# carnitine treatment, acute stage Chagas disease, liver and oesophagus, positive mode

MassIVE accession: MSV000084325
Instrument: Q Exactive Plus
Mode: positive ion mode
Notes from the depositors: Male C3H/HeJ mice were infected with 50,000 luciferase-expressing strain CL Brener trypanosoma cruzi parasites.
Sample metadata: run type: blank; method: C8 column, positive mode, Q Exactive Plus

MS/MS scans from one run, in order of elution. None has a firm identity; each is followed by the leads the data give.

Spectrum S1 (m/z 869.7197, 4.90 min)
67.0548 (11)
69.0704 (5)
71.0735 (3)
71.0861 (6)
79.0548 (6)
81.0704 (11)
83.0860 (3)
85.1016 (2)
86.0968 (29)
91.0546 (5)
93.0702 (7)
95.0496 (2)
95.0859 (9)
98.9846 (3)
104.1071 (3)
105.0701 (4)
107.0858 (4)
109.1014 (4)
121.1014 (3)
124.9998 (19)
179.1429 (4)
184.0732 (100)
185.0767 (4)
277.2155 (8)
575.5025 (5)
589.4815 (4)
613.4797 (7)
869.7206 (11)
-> Small ions: 95.0859 C7H11+, 93.0702 C7H9+, 86.0968 C5H12N+, 81.0704 C6H9+, 79.0548 C6H7+, 71.0861 C5H11+, 69.0704 C5H9+, 67.0548 C5H7+. No confident formula. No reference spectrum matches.

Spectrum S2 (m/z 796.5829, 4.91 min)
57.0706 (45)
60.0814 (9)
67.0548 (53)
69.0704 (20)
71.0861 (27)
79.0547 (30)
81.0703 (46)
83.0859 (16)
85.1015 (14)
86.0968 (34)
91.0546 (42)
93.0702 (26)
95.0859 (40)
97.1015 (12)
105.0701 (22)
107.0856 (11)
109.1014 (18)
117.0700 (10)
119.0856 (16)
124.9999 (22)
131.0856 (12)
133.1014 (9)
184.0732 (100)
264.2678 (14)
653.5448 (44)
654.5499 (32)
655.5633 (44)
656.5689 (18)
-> Best ion formula, uncertain: C45H83NO8P+. Likely class: Glycerophospholipids. Confidence 0.77.
Assigned peaks: m/z 184.0732 C5H15NO4P+; m/z 133.1014 C10H13+; m/z 131.0856 C10H11+; m/z 124.9999 C2H6O4P+; m/z 119.0856 C9H11+; m/z 117.0700 C9H9+; m/z 109.1014 C8H13+; m/z 107.0856 C8H11+; m/z 105.0701 C8H9+; m/z 97.1015 C7H13+; m/z 95.0859 C7H11+; m/z 93.0702 C7H9+; m/z 91.0546 C7H7+; m/z 86.0968 C5H12N+; m/z 85.1015 C6H13+; m/z 83.0859 C6H11+; m/z 81.0703 C6H9+; m/z 79.0547 C6H7+; m/z 71.0861 C5H11+; m/z 69.0704 C5H9+; m/z 67.0548 C5H7+; m/z 60.0814 C3H10N+; m/z 57.0706 C4H9+

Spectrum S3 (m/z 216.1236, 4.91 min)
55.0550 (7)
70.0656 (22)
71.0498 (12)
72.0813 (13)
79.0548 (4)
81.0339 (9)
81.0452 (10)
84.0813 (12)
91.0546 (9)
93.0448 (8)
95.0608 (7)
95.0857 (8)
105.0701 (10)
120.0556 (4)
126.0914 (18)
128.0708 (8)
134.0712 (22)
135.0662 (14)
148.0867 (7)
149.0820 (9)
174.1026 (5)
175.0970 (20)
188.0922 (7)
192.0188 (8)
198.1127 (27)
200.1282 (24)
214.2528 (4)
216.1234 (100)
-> Best ion formula, uncertain: C10H18NO4+. Confidence 0.85.
Assigned peaks: m/z 216.1234 precursor; m/z 198.1127 C10H16NO3+; m/z 188.0922 C8H14NO4+; m/z 175.0970 C8H15O4+; m/z 149.0820 C6H13O4+; m/z 135.0662 C5H11O4+; m/z 128.0708 C6H10NO2+; m/z 126.0914 C7H12NO+; m/z 105.0701 C8H9+; m/z 95.0857 C7H11+; m/z 91.0546 C7H7+; m/z 84.0813 C5H10N+; m/z 81.0339 C5H5O+; m/z 79.0548 C6H7+; m/z 72.0813 C4H10N+; m/z 71.0498 C4H7O+; m/z 70.0656 C4H8N+; m/z 55.0550 C4H7+

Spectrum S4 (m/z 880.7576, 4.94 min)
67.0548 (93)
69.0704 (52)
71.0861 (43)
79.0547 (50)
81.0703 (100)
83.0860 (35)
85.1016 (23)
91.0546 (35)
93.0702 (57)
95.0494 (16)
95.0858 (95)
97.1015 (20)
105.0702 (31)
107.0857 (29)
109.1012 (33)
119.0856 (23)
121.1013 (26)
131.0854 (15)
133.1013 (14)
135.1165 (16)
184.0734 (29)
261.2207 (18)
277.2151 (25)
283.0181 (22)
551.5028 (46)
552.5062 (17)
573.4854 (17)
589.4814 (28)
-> Small ions: 135.1165 C10H15+, 133.1013 C10H13+, 131.0854 C10H11+, 121.1013 C9H13+, 119.0856 C9H11+, 109.1012 C8H13+, 107.0857 C8H11+, 105.0702 C8H9+, 97.1015 C7H13+, 95.0858 C7H11+, 95.0494 C6H7O+, 93.0702 C7H9+, 91.0546 C7H7+, 85.1016 C6H13+, 83.0860 C6H11+, 81.0703 C6H9+, 79.0547 C6H7+, 71.0861 C5H11+, 69.0704 C5H9+, 67.0548 C5H7+. Possible markers: 91.0546 (benzyl or tropylium). No confident formula. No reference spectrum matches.

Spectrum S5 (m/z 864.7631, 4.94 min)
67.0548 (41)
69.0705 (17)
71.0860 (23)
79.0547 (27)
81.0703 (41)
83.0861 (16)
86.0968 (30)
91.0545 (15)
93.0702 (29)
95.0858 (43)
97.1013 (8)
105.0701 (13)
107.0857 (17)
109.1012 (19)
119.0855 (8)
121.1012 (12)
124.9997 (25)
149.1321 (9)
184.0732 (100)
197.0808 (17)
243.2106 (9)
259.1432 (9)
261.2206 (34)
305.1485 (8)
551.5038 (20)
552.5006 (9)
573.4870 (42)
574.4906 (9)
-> Small ions: 121.1012 C9H13+, 119.0855 C9H11+, 109.1012 C8H13+, 107.0857 C8H11+, 105.0701 C8H9+, 97.1013 C7H13+, 95.0858 C7H11+, 93.0702 C7H9+, 91.0545 C7H7+, 86.0968 C5H12N+, 83.0861 C6H11+, 81.0703 C6H9+, 79.0547 C6H7+, 71.0860 C5H11+, 69.0705 C5H9+, 67.0548 C5H7+. Possible markers: 91.0545 (benzyl or tropylium). No confident formula. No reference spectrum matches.

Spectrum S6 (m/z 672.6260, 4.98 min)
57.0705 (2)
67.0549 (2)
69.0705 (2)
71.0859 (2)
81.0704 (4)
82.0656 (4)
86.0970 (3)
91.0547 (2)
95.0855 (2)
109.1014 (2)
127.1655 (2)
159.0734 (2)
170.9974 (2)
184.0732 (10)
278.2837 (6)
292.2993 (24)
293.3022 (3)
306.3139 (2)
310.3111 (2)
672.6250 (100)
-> Small ions: 109.1014 C8H13+, 95.0855 C7H11+, 91.0547 C7H7+, 86.0970 C5H12N+, 82.0656 C5H8N+, 81.0704 C6H9+, 71.0859 C5H11+, 69.0705 C5H9+, 67.0549 C5H7+, 57.0705 C4H9+. No confident formula. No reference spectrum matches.

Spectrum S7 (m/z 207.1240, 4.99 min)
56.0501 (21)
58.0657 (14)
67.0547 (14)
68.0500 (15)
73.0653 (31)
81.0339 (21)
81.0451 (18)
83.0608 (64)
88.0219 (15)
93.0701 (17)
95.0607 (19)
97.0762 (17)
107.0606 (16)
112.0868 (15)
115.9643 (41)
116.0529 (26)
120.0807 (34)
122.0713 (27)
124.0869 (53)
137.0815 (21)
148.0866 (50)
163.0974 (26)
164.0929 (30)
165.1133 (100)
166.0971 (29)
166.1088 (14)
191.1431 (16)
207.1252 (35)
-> Best ion formula, uncertain: C10H15N4O+. Confidence 0.59.
Assigned peaks: m/z 207.1252 precursor; m/z 166.0971 C8H12N3O+; m/z 165.1133 C8H13N4+; m/z 163.0974 C8H11N4+; m/z 148.0866 C8H10N3+; m/z 137.0815 C6H9N4+; m/z 124.0869 C6H10N3+; m/z 122.0713 C6H8N3+; m/z 120.0807 C8H10N+; m/z 112.0868 C5H10N3+; m/z 107.0606 C6H7N2+; m/z 97.0762 C5H9N2+; m/z 95.0607 C5H7N2+; m/z 93.0701 C7H9+; m/z 83.0608 C4H7N2+; m/z 81.0451 C4H5N2+; m/z 81.0339 C5H5O+; m/z 73.0653 C4H9O+; m/z 68.0500 C4H6N+; m/z 67.0547 C5H7+; m/z 58.0657 C3H8N+; m/z 56.0501 C3H6N+

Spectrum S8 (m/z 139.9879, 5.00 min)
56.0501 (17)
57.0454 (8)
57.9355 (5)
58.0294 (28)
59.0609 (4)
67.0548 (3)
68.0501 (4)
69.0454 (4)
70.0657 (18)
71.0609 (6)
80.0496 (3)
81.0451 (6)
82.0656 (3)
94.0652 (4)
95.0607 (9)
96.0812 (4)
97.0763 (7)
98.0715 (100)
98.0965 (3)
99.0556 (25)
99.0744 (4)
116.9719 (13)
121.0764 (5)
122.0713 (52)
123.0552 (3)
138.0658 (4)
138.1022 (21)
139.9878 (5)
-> No confident formula. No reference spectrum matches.
